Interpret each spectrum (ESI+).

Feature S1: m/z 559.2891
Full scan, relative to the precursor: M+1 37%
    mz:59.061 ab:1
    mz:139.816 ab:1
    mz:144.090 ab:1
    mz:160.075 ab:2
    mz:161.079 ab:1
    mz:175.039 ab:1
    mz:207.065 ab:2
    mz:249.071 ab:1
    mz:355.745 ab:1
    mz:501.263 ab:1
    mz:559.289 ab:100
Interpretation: Small ions: 160.075 C10H10NO+, 59.061 C2H7N2+. No formula scored well. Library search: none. Observed at 269 s. Energy setting: 30.

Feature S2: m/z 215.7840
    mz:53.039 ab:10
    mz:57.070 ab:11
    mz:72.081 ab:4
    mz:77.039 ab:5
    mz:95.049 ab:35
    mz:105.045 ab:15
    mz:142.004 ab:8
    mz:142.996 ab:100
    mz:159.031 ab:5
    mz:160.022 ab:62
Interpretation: No formula scored well. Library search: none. Observed at 297 s. Energy setting: 30.

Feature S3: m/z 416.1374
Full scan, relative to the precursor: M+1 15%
    mz:85.028 ab:4 C4H5O2+
    mz:105.034 ab:5 C7H5O+
    mz:132.048 ab:100 C5H10NOS+
    mz:254.085 ab:6 C12H16NO3S+ (loss of C6H10O5)
Interpretation: C18H26NO8S+; most likely C18H25NO8S as [M+H]+. No structure assigned. Observed at 314 s. Energy setting: 30.

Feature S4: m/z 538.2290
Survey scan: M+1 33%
    mz:137.060 ab:100 C8H9O2+
    mz:149.060 ab:8 C9H9O2+
    mz:161.060 ab:24 C10H9O2+
    mz:175.076 ab:35 C11H11O2+
    mz:187.076 ab:10 C12H11O2+
    mz:193.086 ab:7 C11H13O3+
    mz:205.086 ab:4 C12H13O3+
    mz:251.107 ab:14 C17H15O2+
    mz:279.101 ab:19 C18H15O3+
    mz:291.102 ab:8 C19H15O3+
    mz:311.128 ab:45 C19H19O4+
    mz:323.127 ab:18
    mz:329.138 ab:6 C19H21O5+
    mz:341.138 ab:15 C20H21O5+ (loss of C6H15NO6)
Interpretation: [M+NH4]+ of C26H32O11; a weak lead is COc1cc(C2Oc3c(OC)cc(C=CCO)cc3C2COC2OC(CO)C(O)C(O)C2O)ccc1O or something close to it. Likely class: 2-arylbenzofuran flavonoids. Observed at 272 s. Energy setting: 30.
Chance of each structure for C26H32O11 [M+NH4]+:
  Dehydrodiconiferyl alcohol 4-O-beta-D-glucopyranoside, COc1cc(C2Oc3c(OC)cc(C=CCO)cc3C2CO)ccc1OC1OC(CO)C(O)C(O)C1O, p=30%
  COc1cc(C2Oc3c(OC)cc(C=CCO)cc3C2COC2OC(CO)C(O)C(O)C2O)ccc1O, p=5%
  COc1cc(C2Oc3c(OC)cc(C=CCOC4OC(CO)C(O)C(O)C4O)cc3C2CO)ccc1O, p=5%
  other, p=60%

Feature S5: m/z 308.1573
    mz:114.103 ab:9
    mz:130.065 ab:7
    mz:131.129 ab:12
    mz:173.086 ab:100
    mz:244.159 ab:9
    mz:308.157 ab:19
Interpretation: Small ions: 131.129 C5H15N4+, 114.103 C5H12N3+. No formula scored well. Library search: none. Observed at 380 s. Energy setting: 30.

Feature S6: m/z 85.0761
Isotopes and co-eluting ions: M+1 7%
    mz:57.034 ab:1
    mz:68.050 ab:8 C4H6N+ (loss of NH3)
    mz:85.076 ab:100 precursor
Interpretation: C4H9N2+; most likely C4H8N2 as [M+H]+. No structure assigned. Observed at 309 s. Energy setting: 30.

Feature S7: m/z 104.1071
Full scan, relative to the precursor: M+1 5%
    mz:58.065 ab:4 C3H8N+ dimethyliminium
    mz:60.081 ab:26 C3H10N+ protonated trimethylamine
    mz:104.107 ab:100 precursor
Interpretation: Best structure, with high confidence: Choline, C[N+](C)(C)CCO (C5H14NO, [M]+). Likely class: Organonitrogen compounds. Observed at 396 s. Energy setting: 30.
Chance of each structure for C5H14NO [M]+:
  Choline, C[N+](C)(C)CCO, p=93%
  other, p=7%

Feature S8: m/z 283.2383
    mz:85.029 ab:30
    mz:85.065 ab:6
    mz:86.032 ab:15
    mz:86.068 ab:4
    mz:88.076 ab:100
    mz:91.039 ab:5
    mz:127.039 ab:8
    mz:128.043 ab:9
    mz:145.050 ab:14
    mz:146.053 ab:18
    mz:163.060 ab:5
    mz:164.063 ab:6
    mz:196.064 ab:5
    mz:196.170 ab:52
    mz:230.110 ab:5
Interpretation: Small ions: 88.076 C4H10NO+, 85.065 C5H9O+, 85.029 C4H5O2+. Ranked ion formulas (unconfirmed): C16H31N2O2+ 0.35. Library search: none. Observed at 335 s. Energy setting: 30.

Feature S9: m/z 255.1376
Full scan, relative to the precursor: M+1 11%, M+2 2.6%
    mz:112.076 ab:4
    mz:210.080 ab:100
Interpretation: Losses from the precursor: C2H7N to 210.080. Ranked ion formulas (unconfirmed): C9H23N2O4S+ 0.22. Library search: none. Observed at 402 s. Energy setting: 30.

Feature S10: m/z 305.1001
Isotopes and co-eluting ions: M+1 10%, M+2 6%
    mz:55.055 ab:7 C4H7+
    mz:69.070 ab:26 C5H9+
    mz:81.070 ab:33 C6H9+
    mz:83.049 ab:7 C5H7O+
    mz:93.070 ab:36 C7H9+
    mz:95.049 ab:9 C6H7O+
    mz:95.086 ab:43 C7H11+
    mz:105.070 ab:8 C8H9+
    mz:107.086 ab:19 C8H11+ (loss of C6H7NaO6)
    mz:109.101 ab:10 C8H13+ (loss of C6H5NaO6)
    mz:119.086 ab:8 C9H11+ (loss of C5H7NaO6)
    mz:121.101 ab:36 C9H13+ (loss of C5H5NaO6)
    mz:123.117 ab:24 C9H15+ (loss of C5H3NaO6)
    mz:125.096 ab:9 C8H13O+ (loss of C6H5NaO5)
    mz:133.102 ab:16 C10H13+ (loss of C4H5NaO6)
    mz:135.117 ab:9 C10H15+ (loss of C4H3NaO6)
    mz:139.112 ab:8 C9H15O+ (loss of C5H3NaO5)
    mz:145.101 ab:7 C11H13+ (loss of C3H5NaO6)
    mz:147.116 ab:6 C11H15+ (loss of C3H3NaO6)
    mz:167.107 ab:34 C10H15O2+ (loss of C4H3NaO4)
    mz:287.236 ab:9
    mz:305.100 ab:100 precursor
Interpretation: C14H18NaO6+; most likely C14H18O6 as [M+Na]+. No structure assigned. A better scan would help confirm this. Observed at 267 s. Energy setting: 30.

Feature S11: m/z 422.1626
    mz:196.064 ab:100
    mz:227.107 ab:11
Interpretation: Ranked ion formulas (unconfirmed): C21H28NO6S+ 0.09. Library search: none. Observed at 373 s. Energy setting: 30.

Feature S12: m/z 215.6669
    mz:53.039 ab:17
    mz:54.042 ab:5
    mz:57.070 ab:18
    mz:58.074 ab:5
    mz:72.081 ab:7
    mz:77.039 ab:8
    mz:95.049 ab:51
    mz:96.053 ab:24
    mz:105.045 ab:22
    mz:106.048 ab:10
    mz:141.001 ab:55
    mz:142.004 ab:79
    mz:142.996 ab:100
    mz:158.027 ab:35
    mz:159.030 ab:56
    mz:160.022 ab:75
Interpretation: No formula scored well. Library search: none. The spectrum may be mixed. Observed at 335 s. Energy setting: 30.

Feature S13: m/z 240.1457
    mz:137.095 ab:2
    mz:138.079 ab:2
    mz:180.113 ab:26 C9H14N3O+ (loss of CH4N2O)
    mz:181.097 ab:57 C9H13N2O2+ (loss of CH5N3)
    mz:194.118 ab:3
    mz:196.064 ab:9
    mz:223.120 ab:10 C10H15N4O2+ (loss of NH3)
    mz:240.146 ab:100 precursor
Interpretation: C10H18N5O2+; most likely C10H17N5O2 as [M+H]+. No structure assigned. The spectrum may be mixed. Observed at 400 s. Energy setting: 30.

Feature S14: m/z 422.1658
    mz:69.034 ab:9 C4H5O+
    mz:80.050 ab:11
    mz:82.065 ab:30
    mz:85.028 ab:40 C4H5O2+
    mz:87.026 ab:36
    mz:91.054 ab:9 C7H7+
    mz:97.029 ab:11 C5H5O2+
    mz:103.039 ab:18 C4H7O3+
    mz:105.034 ab:62 C7H5O+
    mz:114.037 ab:30
    mz:123.044 ab:40 C7H7O2+
    mz:127.039 ab:22 C6H7O3+
    mz:132.048 ab:100
    mz:141.055 ab:12 C7H9O3+
    mz:145.049 ab:16 C6H9O4+
    mz:147.044 ab:52 C9H7O2+
    mz:162.041 ab:26 C5H8NO5+
    mz:174.055 ab:16 C10H8NO2+
    mz:179.070 ab:64 C10H11O3+
    mz:180.051 ab:87 C5H10NO6+
    mz:225.076 ab:25 C11H13O5+ (loss of C6H15NO6)
    mz:243.087 ab:53 C11H15O6+ (loss of C6H13NO5)
Interpretation: Composition C17H28NO11+; not identified further. The spectrum may be mixed. Observed at 345 s. Energy setting: 30.

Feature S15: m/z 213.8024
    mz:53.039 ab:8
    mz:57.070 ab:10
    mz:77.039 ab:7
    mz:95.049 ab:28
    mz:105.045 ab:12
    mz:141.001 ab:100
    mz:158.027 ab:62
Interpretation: No formula scored well. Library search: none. The spectrum may be mixed. Observed at 374 s. Energy setting: 30.

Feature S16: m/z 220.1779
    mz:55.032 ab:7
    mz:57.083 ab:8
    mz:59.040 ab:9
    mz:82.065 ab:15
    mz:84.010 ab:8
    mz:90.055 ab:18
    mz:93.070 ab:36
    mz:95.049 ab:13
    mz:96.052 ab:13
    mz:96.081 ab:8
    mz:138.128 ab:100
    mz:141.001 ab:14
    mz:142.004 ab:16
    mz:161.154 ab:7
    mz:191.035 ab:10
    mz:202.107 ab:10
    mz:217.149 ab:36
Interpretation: Small ions: 161.154 C9H21O2+, 138.128 C9H16N+, 96.081 C6H10N+, 82.065 C5H8N+. No formula scored well. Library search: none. Observed at 299 s. Energy setting: 30.

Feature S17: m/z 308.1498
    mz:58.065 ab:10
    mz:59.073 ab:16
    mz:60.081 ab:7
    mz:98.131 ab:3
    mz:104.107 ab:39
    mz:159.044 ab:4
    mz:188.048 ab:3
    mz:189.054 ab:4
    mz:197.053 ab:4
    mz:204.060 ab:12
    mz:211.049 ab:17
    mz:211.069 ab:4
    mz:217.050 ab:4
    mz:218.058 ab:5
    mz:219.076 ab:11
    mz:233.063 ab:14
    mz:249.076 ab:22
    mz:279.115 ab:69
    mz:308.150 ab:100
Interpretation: Likely multiply charged ion. This ion alone may not settle the call. Observed at 385 s. Energy setting: 30.

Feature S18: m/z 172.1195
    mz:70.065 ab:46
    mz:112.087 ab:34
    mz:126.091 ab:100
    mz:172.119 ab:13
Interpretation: Best ion formula, uncertain: C6H14N5O+. The call may need more than this one scan. The spectrum may be mixed. Observed at 354 s. Energy setting: 30.

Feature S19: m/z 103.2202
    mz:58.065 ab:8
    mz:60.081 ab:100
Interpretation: No formula scored well. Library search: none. The spectrum may be mixed. Observed at 298 s. Energy setting: 30.

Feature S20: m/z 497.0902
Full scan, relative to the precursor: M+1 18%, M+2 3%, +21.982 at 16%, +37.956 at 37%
    mz:85.028 ab:6 C4H5O2+
    mz:106.029 ab:8 C6H4NO+
    mz:114.037 ab:8 C5H8NS+
    mz:124.040 ab:76 C6H6NO2+
    mz:132.048 ab:37 C5H10NOS+
    mz:237.070 ab:10 C11H13N2O2S+
    mz:255.080 ab:100 C11H15N2O3S+
    mz:417.131 ab:8
Interpretation: C17H25N2O11S2+; most likely C17H24N2O11S2 as [M+H]+. No structure assigned. Observed at 370 s. Energy setting: 30.
Chance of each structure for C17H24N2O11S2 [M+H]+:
  O=C(OCCCCC(=NOS(=O)(=O)O)SC1OC(CO)C(O)C(O)C1O)c1cccnc1 (in silico), p=22%
  other, p=78%

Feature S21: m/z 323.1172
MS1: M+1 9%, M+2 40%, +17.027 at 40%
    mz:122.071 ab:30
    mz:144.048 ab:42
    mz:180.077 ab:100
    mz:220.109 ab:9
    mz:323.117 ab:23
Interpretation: Ranked ion formulas (unconfirmed): C14H19N4O3S+ 0.60. The first would be C14H18N4O3S as [M+H]+. Assuming C14H19N4O3S+: assigned ions: 220.109 C11H14N3O2+, 180.077 C8H10N3O2+, 144.048 C6H10NOS+, 122.071 C6H8N3+. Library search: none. Observed at 369 s. Energy setting: 30.

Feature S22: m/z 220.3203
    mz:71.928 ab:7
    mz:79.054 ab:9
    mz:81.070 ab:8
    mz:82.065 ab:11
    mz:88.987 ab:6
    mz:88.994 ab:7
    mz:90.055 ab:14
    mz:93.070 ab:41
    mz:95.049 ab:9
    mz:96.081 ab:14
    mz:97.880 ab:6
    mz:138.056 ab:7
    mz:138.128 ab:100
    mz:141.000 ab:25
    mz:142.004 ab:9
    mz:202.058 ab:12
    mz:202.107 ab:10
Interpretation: No formula scored well. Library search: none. Observed at 299 s. Energy setting: 30.

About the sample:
Species: Arabidopsis thaliana
MS platform: Thermo Q Exactive HF hybrid Orbitrap
Run details: material: plant tissue; method: HILIC amide, positive mode
Project: Arabidopsis Nit1 knockout metabolomics
Repository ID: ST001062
